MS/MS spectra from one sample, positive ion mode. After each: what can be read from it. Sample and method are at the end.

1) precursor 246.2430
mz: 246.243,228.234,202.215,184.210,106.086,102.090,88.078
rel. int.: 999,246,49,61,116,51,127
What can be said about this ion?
Composition C14H32NO2+; not identified further. This scan alone may not settle the call. (p = 0.98). Retention time: 5.0 min.
Fragment ions: 228.234: C14H30NO+; 246.243: precursor

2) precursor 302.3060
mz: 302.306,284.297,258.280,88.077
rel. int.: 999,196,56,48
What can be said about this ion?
Composition C18H40NO2+; not identified further. Retention time: 6.4 min.

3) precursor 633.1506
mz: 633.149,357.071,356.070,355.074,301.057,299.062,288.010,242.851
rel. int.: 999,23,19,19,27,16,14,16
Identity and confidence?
Reads as siloxane background ion. (p = 0.95). Retention time: 9.5 min.

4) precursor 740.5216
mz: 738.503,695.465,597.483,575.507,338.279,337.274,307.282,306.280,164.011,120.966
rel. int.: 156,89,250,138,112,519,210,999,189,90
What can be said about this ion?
Tentatively LNAPE 18:2/N-18:2, CCCCCC=CCC=CCCCCCCCC(=O)NCCOP(=O)(O)OCC(O)COC(=O)CCCCCCCC=CCC=CCCCCC or a related isomer (C41H74NO8P, [M+H]+). Likely class: Glycerophospholipids. (p = 0.68). Retention time: 9.8 min.
Structure candidates for C41H74NO8P [M+H]+, most likely first: LNAPE 18:2/N-18:2, CCCCCC=CCC=CCCCCCCCC(=O)NCCOP(=O)(O)OCC(O)COC(=O)CCCCCCCC=CCC=CCCCCC: 68%; none of these: 32%
Fragment ions: 164.011: C4H7NO4P+; 306.280: C20H36NO+; 337.274: C21H37O3+; 695.465: C39H68O8P+

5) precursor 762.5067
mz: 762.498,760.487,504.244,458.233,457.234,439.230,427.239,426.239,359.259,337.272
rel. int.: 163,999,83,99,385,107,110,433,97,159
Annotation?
Composition C41H74NNaO8P+; not identified further. Another ion of the same compound would help confirm this. Retention time: 9.8 min.

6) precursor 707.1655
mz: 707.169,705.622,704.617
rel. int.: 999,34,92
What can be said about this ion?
Reads as siloxane background ion. This scan alone may not settle the call. (p = 0.92). Retention time: 10.0 min.

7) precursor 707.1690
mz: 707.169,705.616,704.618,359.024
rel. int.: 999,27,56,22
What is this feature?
Reads as siloxane background ion. This scan alone may not settle the call. (p = 0.93). Retention time: 10.0 min.

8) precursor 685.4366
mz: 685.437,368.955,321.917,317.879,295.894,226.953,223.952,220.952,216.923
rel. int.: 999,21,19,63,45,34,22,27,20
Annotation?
Composition C42H63NaO4P+; not identified further. Another ion of the same compound would help confirm this. Retention time: 11.8 min.

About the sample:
Instrument: maXis
Study design: Tomato samples from different sources (grocery store, farmer's market, home garden), product types (fresh, canned, sundried) and ripening days were profiled by untargeted LC-MS/MS for a food metabolomics class. The design allows comparison of storage time and product type.
Method: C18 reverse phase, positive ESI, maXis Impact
Run type: blank
Study: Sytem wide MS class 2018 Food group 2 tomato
Keywords: tomato, food, GFOP
Repository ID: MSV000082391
